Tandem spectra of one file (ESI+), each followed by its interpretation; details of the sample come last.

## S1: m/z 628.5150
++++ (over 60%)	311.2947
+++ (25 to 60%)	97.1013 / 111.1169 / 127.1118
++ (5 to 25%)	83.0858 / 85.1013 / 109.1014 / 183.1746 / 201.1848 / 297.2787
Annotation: Tentative composition C36H70NO7+. Confidence 0.66. It comes off at 10.9 min.
Fragment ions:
- 83.0858 = C6H11+
- 85.1013 = C6H13+
- 97.1013 = C7H13+
- 109.1014 = C8H13+
- 111.1169 = C8H15+
- 127.1118 = C8H15O+
- 183.1746 = C12H23O+
- 201.1848 = C12H25O2+
- 297.2787 = C19H37O2+
- 311.2947 = C20H39O2+

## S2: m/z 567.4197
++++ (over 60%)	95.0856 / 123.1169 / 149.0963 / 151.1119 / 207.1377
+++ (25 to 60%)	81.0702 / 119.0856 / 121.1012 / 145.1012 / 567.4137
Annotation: Ion C40H55O2+, likely [M+H]+ of C40H54O2; structure open. Likely class: Prenol lipids. Confidence 0.84. It comes off at 10.9 min.
Fragment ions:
- 81.0702 = C6H9+
- 95.0856 = C7H11+
- 119.0856 = C9H11+
- 123.1169 = C9H15+
- 145.1012 = C11H13+
- 149.0963 = C10H13O+
- 151.1119 = C10H15O+
- 207.1377 = C13H19O2+
- 567.4137 = precursor

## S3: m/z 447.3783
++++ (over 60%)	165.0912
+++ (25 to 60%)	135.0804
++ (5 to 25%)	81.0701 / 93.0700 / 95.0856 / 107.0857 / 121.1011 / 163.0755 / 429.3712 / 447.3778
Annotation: By mass alone: 135.0804 C9H11O+, 107.0857 C8H11+, 95.0856 C7H11+, 93.0700 C7H9+, 81.0701 C6H9+. Formula candidates: C24H51N2O5+ (score 0.45, explains 100%). It comes off at 10.9 min.

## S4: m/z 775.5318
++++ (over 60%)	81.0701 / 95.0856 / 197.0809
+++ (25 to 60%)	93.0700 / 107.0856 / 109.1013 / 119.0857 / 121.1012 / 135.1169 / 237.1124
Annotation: By mass alone: 135.1169 C10H15+, 119.0857 C9H11+, 109.1013 C8H13+, 107.0856 C8H11+, 95.0856 C7H11+, 93.0700 C7H9+, 81.0701 C6H9+. It comes off at 11.0 min.

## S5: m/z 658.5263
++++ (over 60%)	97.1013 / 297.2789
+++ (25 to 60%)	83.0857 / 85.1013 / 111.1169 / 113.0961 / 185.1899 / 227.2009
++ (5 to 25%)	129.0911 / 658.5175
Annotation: Ion C37H72NO8+, likely [M+NH4]+ of C37H68O8; structure open. Confidence 0.71. It comes off at 11.0 min.
Fragment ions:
- 83.0857 = C6H11+
- 85.1013 = C6H13+
- 97.1013 = C7H13+
- 111.1169 = C8H15+
- 113.0961 = C7H13O+
- 129.0911 = C7H13O2+
- 185.1899 = C12H25O+
- 227.2009 = C14H27O2+
- 297.2789 = C19H37O2+

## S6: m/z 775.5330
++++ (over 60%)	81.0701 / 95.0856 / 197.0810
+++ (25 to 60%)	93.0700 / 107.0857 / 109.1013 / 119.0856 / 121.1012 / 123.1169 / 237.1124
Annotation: By mass alone: 123.1169 C9H15+, 119.0856 C9H11+, 109.1013 C8H13+, 107.0857 C8H11+, 95.0856 C7H11+, 93.0700 C7H9+, 81.0701 C6H9+. It comes off at 11.1 min.

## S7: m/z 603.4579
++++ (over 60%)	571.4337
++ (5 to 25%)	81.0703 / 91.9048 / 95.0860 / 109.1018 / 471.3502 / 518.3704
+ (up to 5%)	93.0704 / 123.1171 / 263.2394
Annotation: By mass alone: 109.1018 C8H13+, 95.0860 C7H11+, 81.0703 C6H9+. Formula candidates: C32H63N2O8+ (score 0.20, explains 72%). It comes off at 11.1 min.

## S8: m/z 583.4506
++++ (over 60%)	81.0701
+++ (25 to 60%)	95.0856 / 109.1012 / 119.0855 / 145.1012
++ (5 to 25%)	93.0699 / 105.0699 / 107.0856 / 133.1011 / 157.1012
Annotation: Formula candidates: C41H59O2+ (score 0.83, explains 100%); C33H63N2O4S+ (score 0.08, explains 100%). Assuming C41H59O2+: peaks explained: 157.1012 C12H13+, 145.1012 C11H13+, 133.1011 C10H13+, 119.0855 C9H11+, 109.1012 C8H13+, 107.0856 C8H11+, 105.0699 C8H9+, 95.0856 C7H11+, 93.0699 C7H9+, 81.0701 C6H9+. It comes off at 11.2 min.

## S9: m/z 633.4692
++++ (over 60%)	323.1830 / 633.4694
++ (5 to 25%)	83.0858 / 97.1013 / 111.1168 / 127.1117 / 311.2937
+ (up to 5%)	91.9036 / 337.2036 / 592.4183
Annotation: By mass alone: 127.1117 C8H15O+, 111.1168 C8H15+, 97.1013 C7H13+, 83.0858 C6H11+. Formula candidates: C33H65N2O9+ (score 0.18, explains 75%). It comes off at 11.2 min.

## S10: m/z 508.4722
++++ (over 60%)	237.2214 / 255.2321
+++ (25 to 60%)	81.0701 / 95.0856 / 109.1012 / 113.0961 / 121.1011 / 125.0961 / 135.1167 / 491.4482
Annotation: Tentative composition C32H62NO3+. This scan alone may not settle the call. Confidence 0.81. It comes off at 11.2 min.
Fragment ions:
- 81.0701 = C6H9+
- 95.0856 = C7H11+
- 109.1012 = C8H13+
- 113.0961 = C7H13O+
- 125.0961 = C8H13O+
- 135.1167 = C10H15+
- 237.2214 = C16H29O+
- 255.2321 = C16H31O2+
- 491.4482 = C32H59O3+ (NH3 lost)

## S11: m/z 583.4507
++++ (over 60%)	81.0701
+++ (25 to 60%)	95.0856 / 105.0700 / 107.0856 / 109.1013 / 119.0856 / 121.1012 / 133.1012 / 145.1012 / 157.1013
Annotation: Formula candidates: C41H59O2+ (score 0.83, explains 100%); C33H63N2O4S+ (score 0.09, explains 100%). Assuming C41H59O2+: main product ions: 157.1013 C12H13+, 145.1012 C11H13+, 133.1012 C10H13+, 119.0856 C9H11+, 109.1013 C8H13+, 107.0856 C8H11+, 105.0700 C8H9+, 95.0856 C7H11+, 81.0701 C6H9+. It comes off at 11.3 min.

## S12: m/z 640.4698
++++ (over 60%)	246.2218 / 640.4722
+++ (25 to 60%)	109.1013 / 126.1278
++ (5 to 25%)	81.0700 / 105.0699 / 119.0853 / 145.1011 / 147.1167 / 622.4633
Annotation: By mass alone: 147.1167 C11H15+, 145.1011 C11H13+, 126.1278 C8H16N+, 119.0853 C9H11+, 109.1013 C8H13+, 105.0699 C8H9+, 81.0700 C6H9+. Formula candidates: C38H62N3O5+ (score 0.16, explains 90%). It comes off at 11.3 min.

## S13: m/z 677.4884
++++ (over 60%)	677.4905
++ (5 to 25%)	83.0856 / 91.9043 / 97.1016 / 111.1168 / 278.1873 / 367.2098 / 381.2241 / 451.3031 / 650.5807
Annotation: By mass alone: 111.1168 C8H15+, 97.1016 C7H13+, 83.0856 C6H11+. It comes off at 11.3 min.

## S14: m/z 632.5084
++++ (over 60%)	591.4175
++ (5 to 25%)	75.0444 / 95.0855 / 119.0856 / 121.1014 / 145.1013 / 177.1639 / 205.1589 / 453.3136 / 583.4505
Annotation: By mass alone: 145.1013 C11H13+, 119.0856 C9H11+, 95.0855 C7H11+, 75.0444 C3H7O2+. It comes off at 11.3 min.

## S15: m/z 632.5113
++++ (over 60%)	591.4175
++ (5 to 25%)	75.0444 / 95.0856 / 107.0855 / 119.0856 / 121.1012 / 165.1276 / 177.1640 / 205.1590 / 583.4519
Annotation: By mass alone: 165.1276 C11H17O+, 119.0856 C9H11+, 107.0855 C8H11+, 95.0856 C7H11+, 75.0444 C3H7O2+. It comes off at 11.3 min.

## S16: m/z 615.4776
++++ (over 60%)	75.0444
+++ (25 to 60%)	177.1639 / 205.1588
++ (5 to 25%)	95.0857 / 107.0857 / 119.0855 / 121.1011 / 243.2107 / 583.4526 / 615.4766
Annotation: Tentative composition C42H63O3+. This ion alone may not settle the call. Confidence 0.87. It comes off at 11.4 min.
Fragment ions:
- 75.0444 = C3H7O2+
- 95.0857 = C7H11+
- 107.0857 = C8H11+
- 119.0855 = C9H11+
- 177.1639 = C13H21+
- 205.1588 = C14H21O+
- 243.2107 = C18H27+
- 583.4526 = C41H59O2+ (CH4O lost)
- 615.4766 = precursor

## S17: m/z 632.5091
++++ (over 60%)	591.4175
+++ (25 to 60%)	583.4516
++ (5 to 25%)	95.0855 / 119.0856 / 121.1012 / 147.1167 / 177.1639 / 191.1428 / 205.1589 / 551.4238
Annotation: By mass alone: 147.1167 C11H15+, 119.0856 C9H11+, 95.0855 C7H11+. It comes off at 11.4 min.

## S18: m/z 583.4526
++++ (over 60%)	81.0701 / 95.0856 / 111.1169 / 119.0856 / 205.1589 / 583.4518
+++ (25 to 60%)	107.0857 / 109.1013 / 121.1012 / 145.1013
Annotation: Formula candidates: C41H59O2+ (score 0.80, explains 100%). Assuming C41H59O2+: peaks explained: 205.1589 C14H21O+, 145.1013 C11H13+, 119.0856 C9H11+, 111.1169 C8H15+, 109.1013 C8H13+, 107.0857 C8H11+, 95.0856 C7H11+, 81.0701 C6H9+. It comes off at 11.4 min.

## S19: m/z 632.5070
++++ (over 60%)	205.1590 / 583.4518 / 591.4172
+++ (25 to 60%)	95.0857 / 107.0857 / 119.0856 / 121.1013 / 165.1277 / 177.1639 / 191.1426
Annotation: Ion C42H66NO3+, likely [M+NH4]+ of C42H62O3; structure open. Likely class: Prenol lipids. This scan alone may not settle the call. Confidence 0.85. It comes off at 11.4 min.
Fragment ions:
- 95.0857 = C7H11+
- 107.0857 = C8H11+
- 119.0856 = C9H11+
- 165.1277 = C11H17O+
- 177.1639 = C13H21+
- 191.1426 = C13H19O+
- 205.1590 = C14H21O+
- 583.4518 = C41H59O2+ (CH7NO lost)

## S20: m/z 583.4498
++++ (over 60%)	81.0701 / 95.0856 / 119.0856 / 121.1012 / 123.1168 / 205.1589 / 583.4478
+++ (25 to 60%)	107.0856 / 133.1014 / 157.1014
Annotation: By mass alone: 157.1014 C12H13+, 133.1014 C10H13+, 123.1168 C9H15+, 119.0856 C9H11+, 107.0856 C8H11+, 95.0856 C7H11+, 81.0701 C6H9+. Formula candidates: C41H59O2+ (score 0.38, explains 100%); C34H64O5P+ (score 0.19, explains 100%); C36H59N2O4+ (score 0.08, explains 100%). It comes off at 11.4 min.

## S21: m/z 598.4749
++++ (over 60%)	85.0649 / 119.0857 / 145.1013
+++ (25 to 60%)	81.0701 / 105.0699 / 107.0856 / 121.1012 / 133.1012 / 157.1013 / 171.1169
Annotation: By mass alone: 171.1169 C13H15+, 157.1013 C12H13+, 145.1013 C11H13+, 133.1012 C10H13+, 119.0857 C9H11+, 107.0856 C8H11+, 105.0699 C8H9+, 85.0649 C5H9O+, 81.0701 C6H9+. Formula candidates: C38H65NO2P+ (score 0.12, explains 100%). It comes off at 11.4 min.

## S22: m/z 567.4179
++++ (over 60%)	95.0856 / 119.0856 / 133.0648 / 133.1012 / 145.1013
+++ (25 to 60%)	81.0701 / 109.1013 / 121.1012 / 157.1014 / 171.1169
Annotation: Tentatively 4'-hydroxyechinenone, CC(C=CC=C(C)C=CC1=C(C)C(=O)CCC1(C)C)=CC=CC=C(C)C=CC=C(C)C=CC1=C(C)C(O)CCC1(C)C or a related isomer (C40H54O2, [M+H]+). Likely class: Prenol lipids. Confidence 0.51. It comes off at 11.4 min.
Ranked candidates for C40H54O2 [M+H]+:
- 3'-Hydroxyechinenone, CC(C=CC=C(C)C=CC1=C(C)CC(O)CC1(C)C)=CC=CC=C(C)C=CC=C(C)C=CC1=C(C)C(=O)CCC1(C)C (17%)
- 4'-hydroxyechinenone, CC(C=CC=C(C)C=CC1=C(C)C(=O)CCC1(C)C)=CC=CC=C(C)C=CC=C(C)C=CC1=C(C)C(O)CCC1(C)C (10%)
- CC(C=CC=C(C)C=CC1=C(C)C(=O)CCC1(C)C)=CC=CC=C(C)C=CC=C(C)C=CC1=C(C)CCC(O)C1(C)C (4%)
- other (69%)
Fragment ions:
- 81.0701 = C6H9+
- 95.0856 = C7H11+
- 109.1013 = C8H13+
- 119.0856 = C9H11+
- 133.0648 = C9H9O+
- 133.1012 = C10H13+
- 145.1013 = C11H13+
- 157.1014 = C12H13+
- 171.1169 = C13H15+

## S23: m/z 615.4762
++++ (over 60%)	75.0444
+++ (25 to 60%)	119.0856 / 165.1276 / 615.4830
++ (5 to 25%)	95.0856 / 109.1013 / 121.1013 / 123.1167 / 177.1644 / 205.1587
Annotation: By mass alone: 165.1276 C11H17O+, 123.1167 C9H15+, 119.0856 C9H11+, 109.1013 C8H13+, 95.0856 C7H11+, 75.0444 C3H7O2+. Formula candidates: C35H68O6P+ (score 0.47, explains 100%); C42H63O3+ (score 0.14, explains 96%). It comes off at 11.5 min.

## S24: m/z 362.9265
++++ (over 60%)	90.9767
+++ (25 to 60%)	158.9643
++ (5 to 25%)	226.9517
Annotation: Likely inorganic or metal-containing ion. Confidence 0.80. It comes off at 11.5 min.

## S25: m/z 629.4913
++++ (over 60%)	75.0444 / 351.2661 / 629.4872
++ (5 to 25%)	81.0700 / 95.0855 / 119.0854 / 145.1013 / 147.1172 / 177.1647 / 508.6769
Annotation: Formula candidates: C36H70O6P+ (score 0.71, explains 81%); C38H65N2O5+ (score 0.10, explains 76%). The first would be C36H69O6P as [M+H]+. Assuming C36H70O6P+: main product ions: 351.2661 C18H40O4P+, 177.1647 C13H21+, 147.1172 C11H15+, 145.1013 C11H13+, 119.0854 C9H11+, 95.0855 C7H11+, 81.0700 C6H9+, 75.0444 C3H7O2+. It comes off at 11.5 min.

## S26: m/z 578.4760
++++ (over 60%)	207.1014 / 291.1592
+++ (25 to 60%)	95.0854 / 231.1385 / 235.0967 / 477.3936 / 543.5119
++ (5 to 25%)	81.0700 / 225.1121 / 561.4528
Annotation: Ion C35H64NO5+, likely [M+NH4]+ of C35H60O5; structure open. This scan alone may not settle the call. Confidence 0.89. It comes off at 11.5 min.
Fragment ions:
- 81.0700 = C6H9+
- 95.0854 = C7H11+
- 207.1014 = C12H15O3+
- 225.1121 = C12H17O4+
- 231.1385 = C15H19O2+
- 235.0967 = C13H15O4+
- 291.1592 = C17H23O4+
- 477.3936 = C30H53O4+
- 561.4528 = C35H61O5+ (NH3 lost)

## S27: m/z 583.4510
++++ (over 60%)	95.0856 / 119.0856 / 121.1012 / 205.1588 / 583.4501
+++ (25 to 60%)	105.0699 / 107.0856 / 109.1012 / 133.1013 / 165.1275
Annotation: Formula candidates: C41H59O2+ (score 0.87, explains 100%). Assuming C41H59O2+: main product ions: 205.1588 C14H21O+, 165.1275 C11H17O+, 133.1013 C10H13+, 119.0856 C9H11+, 109.1012 C8H13+, 107.0856 C8H11+, 105.0699 C8H9+, 95.0856 C7H11+. It comes off at 11.6 min.

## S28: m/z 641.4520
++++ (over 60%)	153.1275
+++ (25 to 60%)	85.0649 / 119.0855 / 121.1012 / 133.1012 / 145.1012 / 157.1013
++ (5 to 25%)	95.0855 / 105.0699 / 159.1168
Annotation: By mass alone: 159.1168 C12H15+, 157.1013 C12H13+, 153.1275 C10H17O+, 145.1012 C11H13+, 133.1012 C10H13+, 119.0855 C9H11+, 105.0699 C8H9+, 95.0855 C7H11+, 85.0649 C5H9O+. Formula candidates: C38H61N2O6+ (score 0.19, explains 100%). It comes off at 11.6 min.

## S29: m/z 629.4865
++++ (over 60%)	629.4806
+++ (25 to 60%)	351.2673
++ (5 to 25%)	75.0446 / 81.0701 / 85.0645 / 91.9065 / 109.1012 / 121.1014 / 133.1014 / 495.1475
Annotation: By mass alone: 133.1014 C10H13+, 109.1012 C8H13+, 81.0701 C6H9+, 75.0446 C3H7O2+. It comes off at 11.6 min.

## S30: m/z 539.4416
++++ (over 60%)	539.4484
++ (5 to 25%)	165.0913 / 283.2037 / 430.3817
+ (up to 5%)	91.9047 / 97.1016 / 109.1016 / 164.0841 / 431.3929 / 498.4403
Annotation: By mass alone: 109.1016 C8H13+, 97.1016 C7H13+. It comes off at 11.6 min.

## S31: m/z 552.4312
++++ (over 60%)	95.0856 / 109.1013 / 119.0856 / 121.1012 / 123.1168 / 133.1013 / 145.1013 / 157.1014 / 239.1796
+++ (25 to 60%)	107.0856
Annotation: By mass alone: 157.1014 C12H13+, 145.1013 C11H13+, 133.1013 C10H13+, 123.1168 C9H15+, 119.0856 C9H11+, 109.1013 C8H13+, 107.0856 C8H11+, 95.0856 C7H11+. Formula candidates: C29H62NO6S+ (score 0.09, explains 100%). It comes off at 11.6 min.

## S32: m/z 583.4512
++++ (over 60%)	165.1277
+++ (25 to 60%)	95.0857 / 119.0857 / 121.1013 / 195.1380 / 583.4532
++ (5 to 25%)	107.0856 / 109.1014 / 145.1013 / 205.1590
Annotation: Formula candidates: C41H59O2+ (score 0.85, explains 100%). Assuming C41H59O2+: peaks explained: 205.1590 C14H21O+, 195.1380 C12H19O2+, 165.1277 C11H17O+, 145.1013 C11H13+, 119.0857 C9H11+, 109.1014 C8H13+, 107.0856 C8H11+, 95.0857 C7H11+. It comes off at 11.6 min.

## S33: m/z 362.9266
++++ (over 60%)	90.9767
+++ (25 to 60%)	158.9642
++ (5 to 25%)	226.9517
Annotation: Likely inorganic or metal-containing ion. Confidence 0.80. It comes off at 11.7 min.

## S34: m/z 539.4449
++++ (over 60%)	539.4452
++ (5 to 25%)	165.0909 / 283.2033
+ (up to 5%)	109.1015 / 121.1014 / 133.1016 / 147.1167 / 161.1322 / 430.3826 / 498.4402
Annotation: By mass alone: 161.1322 C12H17+, 147.1167 C11H15+, 133.1016 C10H13+, 109.1015 C8H13+. It comes off at 11.7 min.

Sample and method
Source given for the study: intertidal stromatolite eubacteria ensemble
MS platform: Q Exactive
Preparation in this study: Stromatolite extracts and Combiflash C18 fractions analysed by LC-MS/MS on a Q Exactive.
Sample metadata: setting: intertidal pool
Data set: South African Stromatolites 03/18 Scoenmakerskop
